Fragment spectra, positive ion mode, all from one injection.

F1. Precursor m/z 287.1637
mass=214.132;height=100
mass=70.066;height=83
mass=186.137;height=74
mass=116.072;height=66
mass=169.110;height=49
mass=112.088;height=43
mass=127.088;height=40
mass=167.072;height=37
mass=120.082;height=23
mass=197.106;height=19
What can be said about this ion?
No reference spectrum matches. No confident formula. Fragments with one fitting formula: 127.088 C6H11N2O+, 116.072 C5H10NO2+, 70.066 C4H8N+. Often a marker: 70.066 (proline immonium); isomers are possible. RT = 2.8 min

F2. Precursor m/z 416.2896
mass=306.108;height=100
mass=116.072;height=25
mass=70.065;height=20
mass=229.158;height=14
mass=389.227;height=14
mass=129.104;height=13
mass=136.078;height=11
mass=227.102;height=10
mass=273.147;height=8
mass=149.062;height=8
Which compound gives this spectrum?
Best ion formula, uncertain: C18H42NO9+. A better scan would help confirm this. Much of the strong signal is not assigned to this ion. RT = 2.9 min

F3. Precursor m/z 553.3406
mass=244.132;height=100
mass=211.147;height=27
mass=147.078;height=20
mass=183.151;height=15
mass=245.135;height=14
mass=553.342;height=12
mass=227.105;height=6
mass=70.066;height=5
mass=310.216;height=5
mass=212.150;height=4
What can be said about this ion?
Tentatively CC(C)CC(N)C(=O)N1CCCC1C(=O)NC(C(=O)N1CCCC1C(=O)NC(CCC(N)=O)C(=O)O)C(C)C or a related isomer (C26H44N6O7, [M+H]+). RT = 2.9 min.
Candidates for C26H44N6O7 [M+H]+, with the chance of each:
  CC(C)CC(N)C(=O)N1CCCC1C(=O)NC(C(=O)N1CCCC1C(=O)NC(CCC(N)=O)C(=O)O)C(C)C 54%
  CCC(C)C(N)C(=O)N1CCCC1C(=O)NC(C(=O)N1CCCC1C(=O)NC(CCC(N)=O)C(=O)O)C(C)C (in silico) 7%
  other 39%
Peaks:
  70.066 C4H8N+
  147.078 C5H11N2O3+
  211.147 C16H19+
  244.132 C15H18NO2+
  310.216 C21H28NO+

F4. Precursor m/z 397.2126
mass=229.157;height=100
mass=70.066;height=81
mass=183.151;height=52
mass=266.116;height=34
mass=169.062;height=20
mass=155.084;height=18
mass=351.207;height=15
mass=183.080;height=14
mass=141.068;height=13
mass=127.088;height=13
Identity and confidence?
Likely formula C18H28N4O6 ([M+H]+, ion C18H29N4O6+). RT = 2.9 min.
Candidates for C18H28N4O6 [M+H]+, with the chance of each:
  CCC(C)C(NC(=O)C1CCCN1C(=O)CNC(=O)C1CCC(=O)N1)C(=O)O (in silico) 11%
  CC(C)CC(NC(=O)C1CCCN1C(=O)CNC(=O)C1CCC(=O)N1)C(=O)O (in silico) 3%
  other 86%
Peaks:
  70.066 C4H8N+
  127.088 C6H11N2O+
  141.068 C11H9+
  155.084 C12H11+
  169.062 C7H9N2O3+
  183.080 C13H11O+

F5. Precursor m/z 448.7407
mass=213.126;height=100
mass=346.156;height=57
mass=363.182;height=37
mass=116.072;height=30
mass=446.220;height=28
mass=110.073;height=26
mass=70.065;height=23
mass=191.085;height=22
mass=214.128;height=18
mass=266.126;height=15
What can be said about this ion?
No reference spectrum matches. No confident formula. Fragments with one fitting formula: 116.072 C5H10NO2+, 70.065 C4H8N+. Often a marker: 70.065 (proline immonium); isomers are possible. RT = 2.9 min

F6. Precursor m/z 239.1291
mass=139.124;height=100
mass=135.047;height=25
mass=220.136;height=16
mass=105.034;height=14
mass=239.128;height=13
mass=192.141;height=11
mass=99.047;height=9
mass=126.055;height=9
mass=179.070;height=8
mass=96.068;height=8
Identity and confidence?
Best ion formula, uncertain: C13H19O4+. A better scan would help confirm this. Much of the strong signal is not assigned to this ion. RT = 3.0 min

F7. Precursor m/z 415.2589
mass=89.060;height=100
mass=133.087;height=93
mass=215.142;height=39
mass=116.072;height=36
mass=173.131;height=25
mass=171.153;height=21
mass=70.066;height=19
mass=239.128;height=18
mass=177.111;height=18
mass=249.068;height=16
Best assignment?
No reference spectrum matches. No confident formula. Fragments with one fitting formula: 116.072 C5H10NO2+, 89.060 C4H9O2+, 70.066 C4H8N+. Often a marker: 89.060 (polyethylene glycol unit), 70.066 (proline immonium); isomers are possible. RT = 3.0 min

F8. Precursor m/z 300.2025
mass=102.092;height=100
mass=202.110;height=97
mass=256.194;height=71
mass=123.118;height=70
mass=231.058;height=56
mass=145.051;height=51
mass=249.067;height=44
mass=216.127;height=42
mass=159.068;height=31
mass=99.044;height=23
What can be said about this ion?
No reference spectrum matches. No confident formula. Fragments with one fitting formula: 123.118 C9H15+. RT = 3.0 min

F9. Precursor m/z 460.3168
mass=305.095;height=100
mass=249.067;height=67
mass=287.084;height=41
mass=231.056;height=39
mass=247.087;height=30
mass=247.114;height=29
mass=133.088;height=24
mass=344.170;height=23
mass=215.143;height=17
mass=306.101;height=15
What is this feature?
Best ion formula, uncertain: C20H46NO10+. A better scan would help confirm this. Much of the strong signal is not assigned to this ion. RT = 3.0 min

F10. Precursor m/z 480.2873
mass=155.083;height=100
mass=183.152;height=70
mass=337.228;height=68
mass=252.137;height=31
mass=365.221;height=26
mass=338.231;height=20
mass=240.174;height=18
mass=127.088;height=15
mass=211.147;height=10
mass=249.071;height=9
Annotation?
Tentatively CCC(C)C(NC(=O)C1CCCN1C(=O)CNC(=O)C1CCCN1)C(=O)N1CCCC1C(=O)O or a related isomer (C23H37N5O6, [M+H]+). RT = 3.0 min.
Candidates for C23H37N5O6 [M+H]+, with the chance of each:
  CCC(C)C(NC(=O)C1CCCN1C(=O)CNC(=O)C1CCCN1)C(=O)N1CCCC1C(=O)O 55%
  CC(C)CC(NC(=O)C1CCCN1C(=O)CNC(=O)C1CCCN1)C(=O)N1CCCC1C(=O)O (in silico) 3%
  other 42%
Peaks:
  127.088 C6H11N2O+
  155.083 C7H11N2O2+
  211.147 C16H19+
  240.174 C17H22N+
  252.137 C17H18NO+
  337.228 C22H29N2O+ loss of CH9N3O5

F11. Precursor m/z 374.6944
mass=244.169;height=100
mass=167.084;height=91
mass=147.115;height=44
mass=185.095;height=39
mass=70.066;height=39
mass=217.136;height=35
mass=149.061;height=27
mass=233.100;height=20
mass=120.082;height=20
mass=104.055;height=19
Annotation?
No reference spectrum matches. No confident formula. Fragments with one fitting formula: 70.066 C4H8N+. Often a marker: 70.066 (proline immonium); isomers are possible. RT = 3.0 min

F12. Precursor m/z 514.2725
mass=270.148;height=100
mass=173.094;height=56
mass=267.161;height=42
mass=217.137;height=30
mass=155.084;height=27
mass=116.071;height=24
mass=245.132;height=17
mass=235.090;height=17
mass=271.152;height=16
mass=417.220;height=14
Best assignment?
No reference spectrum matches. No confident formula. Fragments with one fitting formula: 116.071 C5H10NO2+. RT = 3.1 min

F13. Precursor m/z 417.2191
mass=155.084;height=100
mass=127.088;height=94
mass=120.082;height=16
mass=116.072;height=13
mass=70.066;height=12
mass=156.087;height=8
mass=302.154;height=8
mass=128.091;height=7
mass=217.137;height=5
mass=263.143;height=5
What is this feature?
Likely formula C21H28N4O5 ([M+H]+, ion C21H29N4O5+). RT = 3.1 min.
Candidates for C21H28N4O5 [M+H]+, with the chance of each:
  NCC(=O)N1CCCC1C(=O)NC(Cc1ccccc1)C(=O)N1CCCC1C(=O)O (in silico) 21%
  other 79%
Peaks:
  70.066 C4H8N+
  116.072 C5H10NO2+
  120.082 C8H10N+
  127.088 C6H11N2O+
  263.143 C19H19O+ loss of C2H10N4O4

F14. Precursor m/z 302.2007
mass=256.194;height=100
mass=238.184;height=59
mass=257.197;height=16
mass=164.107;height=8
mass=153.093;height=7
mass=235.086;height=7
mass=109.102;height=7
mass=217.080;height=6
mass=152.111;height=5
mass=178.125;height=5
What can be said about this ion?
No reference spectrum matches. No confident formula. Precursor loses CH2O2 to 256.194, CH2O2 + H2O to 238.184. Fragments with one fitting formula: 109.102 C8H13+. RT = 3.1 min

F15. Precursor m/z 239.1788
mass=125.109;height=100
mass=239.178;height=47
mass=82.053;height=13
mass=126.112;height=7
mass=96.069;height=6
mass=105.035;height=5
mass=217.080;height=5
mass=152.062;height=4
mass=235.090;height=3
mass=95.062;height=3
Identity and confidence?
Best ion formula, uncertain: C13H23N2O2+. A better scan would help confirm this. RT = 3.1 min.
Peaks:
  125.109 C7H13N2+ loss of C6H10O2

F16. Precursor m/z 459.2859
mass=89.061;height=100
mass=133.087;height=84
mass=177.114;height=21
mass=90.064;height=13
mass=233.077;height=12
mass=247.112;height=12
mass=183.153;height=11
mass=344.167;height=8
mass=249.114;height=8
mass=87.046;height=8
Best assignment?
[M+H]+ of C20H42O11, probably decaethylene glycol, OCCOCCOCCOCCOCCOCCOCCOCCOCCOCCO. RT = 3.1 min.
Candidates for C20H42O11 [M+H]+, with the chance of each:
  decaethylene glycol, OCCOCCOCCOCCOCCOCCOCCOCCOCCOCCO 83%
  other 17%
Peaks:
  89.061 C4H9O2+ (piece *CCOCCO)
  133.087 C6H13O3+ (piece *CCOCCOCCO)
  249.114 C14H17O4+

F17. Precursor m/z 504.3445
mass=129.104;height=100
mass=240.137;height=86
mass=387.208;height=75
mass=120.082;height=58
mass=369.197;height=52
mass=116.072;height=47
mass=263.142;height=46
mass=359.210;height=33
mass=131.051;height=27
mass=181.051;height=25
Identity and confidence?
Best ion formula, uncertain: C22H50NO11+. A better scan would help confirm this. RT = 3.1 min.
Peaks:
  181.051 C9H9O4+
  240.137 C16H18NO+
  263.142 C19H19O+

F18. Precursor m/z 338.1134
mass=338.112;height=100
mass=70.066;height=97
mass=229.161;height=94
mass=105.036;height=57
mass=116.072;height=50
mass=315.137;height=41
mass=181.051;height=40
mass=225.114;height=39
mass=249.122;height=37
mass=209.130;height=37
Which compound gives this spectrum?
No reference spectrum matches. No confident formula. Fragments with one fitting formula: 70.066 C4H8N+. Often a marker: 70.066 (proline immonium); isomers are possible. RT = 3.2 min

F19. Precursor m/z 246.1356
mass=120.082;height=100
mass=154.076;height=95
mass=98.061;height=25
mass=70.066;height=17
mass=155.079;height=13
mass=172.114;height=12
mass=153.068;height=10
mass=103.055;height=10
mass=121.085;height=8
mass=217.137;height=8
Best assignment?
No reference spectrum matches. No confident formula. Fragments with one fitting formula: 70.066 C4H8N+. Often a marker: 70.066 (proline immonium); isomers are possible. RT = 3.2 min

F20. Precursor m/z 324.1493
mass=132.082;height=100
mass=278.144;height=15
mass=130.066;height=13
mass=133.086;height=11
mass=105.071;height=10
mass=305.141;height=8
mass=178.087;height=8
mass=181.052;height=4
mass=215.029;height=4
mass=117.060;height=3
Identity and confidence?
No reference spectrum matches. Tentative formulas, best first: C13H26NO6S+, score 0.32. Precursor loses CH2O2 to 278.144. RT = 3.2 min

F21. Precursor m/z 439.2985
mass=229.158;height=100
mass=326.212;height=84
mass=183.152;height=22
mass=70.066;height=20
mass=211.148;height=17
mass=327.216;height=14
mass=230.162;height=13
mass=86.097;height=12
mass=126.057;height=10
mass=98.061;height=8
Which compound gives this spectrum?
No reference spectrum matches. Tentative formulas, best first: C27H39N2O3+, score 0.08. Fragments with one fitting formula: 86.097 C5H12N+, 70.066 C4H8N+. Often a marker: 70.066 (proline immonium); isomers are possible. RT = 3.3 min

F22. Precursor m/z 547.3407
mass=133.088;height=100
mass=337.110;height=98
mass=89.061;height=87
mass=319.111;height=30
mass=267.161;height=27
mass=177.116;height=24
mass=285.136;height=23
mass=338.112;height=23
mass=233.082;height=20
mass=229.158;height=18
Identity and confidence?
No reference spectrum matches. No confident formula. Fragments with one fitting formula: 89.061 C4H9O2+. Often a marker: 89.061 (polyethylene glycol unit); isomers are possible. RT = 3.3 min

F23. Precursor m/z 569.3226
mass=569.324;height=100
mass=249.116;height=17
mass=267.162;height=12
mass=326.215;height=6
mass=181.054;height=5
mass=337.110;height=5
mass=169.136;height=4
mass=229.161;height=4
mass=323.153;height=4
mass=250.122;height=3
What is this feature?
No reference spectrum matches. No confident formula. RT = 3.4 min

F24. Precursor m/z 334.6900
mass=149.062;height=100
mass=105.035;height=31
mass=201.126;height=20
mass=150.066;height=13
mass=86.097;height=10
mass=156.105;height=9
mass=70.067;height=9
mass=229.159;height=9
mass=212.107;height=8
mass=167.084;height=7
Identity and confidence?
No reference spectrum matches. No confident formula. Fragments with one fitting formula: 86.097 C5H12N+, 70.067 C4H8N+. RT = 3.4 min

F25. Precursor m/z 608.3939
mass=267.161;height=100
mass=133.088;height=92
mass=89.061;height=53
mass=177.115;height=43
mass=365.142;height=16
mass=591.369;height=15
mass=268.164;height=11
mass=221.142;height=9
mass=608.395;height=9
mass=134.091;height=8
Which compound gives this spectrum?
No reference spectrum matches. No confident formula. Precursor loses NH3 to 591.369. Fragments with one fitting formula: 89.061 C4H9O2+. Often a marker: 89.061 (polyethylene glycol unit); isomers are possible. RT = 3.4 min

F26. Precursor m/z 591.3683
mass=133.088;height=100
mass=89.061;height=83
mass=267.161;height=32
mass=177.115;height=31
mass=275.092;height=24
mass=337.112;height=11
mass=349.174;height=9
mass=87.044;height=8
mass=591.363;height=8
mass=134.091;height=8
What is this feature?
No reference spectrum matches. No confident formula. Fragments with one fitting formula: 89.061 C4H9O2+, 87.044 C4H7O2+. Often a marker: 89.061 (polyethylene glycol unit); isomers are possible. RT = 3.4 min

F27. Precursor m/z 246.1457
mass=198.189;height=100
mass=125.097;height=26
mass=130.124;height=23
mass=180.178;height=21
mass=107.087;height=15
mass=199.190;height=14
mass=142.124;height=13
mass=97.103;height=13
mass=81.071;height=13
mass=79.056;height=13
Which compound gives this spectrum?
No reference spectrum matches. No confident formula. Fragments with one fitting formula: 142.124 C8H16NO+, 107.087 C8H11+, 81.071 C6H9+. RT = 3.5 min

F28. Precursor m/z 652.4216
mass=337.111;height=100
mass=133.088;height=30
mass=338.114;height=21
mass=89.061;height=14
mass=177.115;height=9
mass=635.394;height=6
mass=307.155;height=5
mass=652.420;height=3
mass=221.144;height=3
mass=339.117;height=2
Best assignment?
Best ion formula, uncertain: C28H62NO15+. RT = 3.5 min.
Peaks:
  89.061 C4H9O2+
  307.155 C17H23O5+
  337.111 C13H21O10+

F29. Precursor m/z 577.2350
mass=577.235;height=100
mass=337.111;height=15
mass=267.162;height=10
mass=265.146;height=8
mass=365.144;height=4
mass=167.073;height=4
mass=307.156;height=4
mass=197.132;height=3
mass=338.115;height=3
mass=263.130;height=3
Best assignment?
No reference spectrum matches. No confident formula. RT = 3.5 min

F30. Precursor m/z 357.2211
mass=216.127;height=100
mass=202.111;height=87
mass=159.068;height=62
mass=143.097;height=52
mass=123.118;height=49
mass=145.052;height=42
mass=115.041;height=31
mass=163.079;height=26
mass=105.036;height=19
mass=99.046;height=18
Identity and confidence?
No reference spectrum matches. No confident formula. Fragments with one fitting formula: 123.118 C9H15+. RT = 3.5 min

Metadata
Source: Homo sapiens
Acquired on: maXis
Preparation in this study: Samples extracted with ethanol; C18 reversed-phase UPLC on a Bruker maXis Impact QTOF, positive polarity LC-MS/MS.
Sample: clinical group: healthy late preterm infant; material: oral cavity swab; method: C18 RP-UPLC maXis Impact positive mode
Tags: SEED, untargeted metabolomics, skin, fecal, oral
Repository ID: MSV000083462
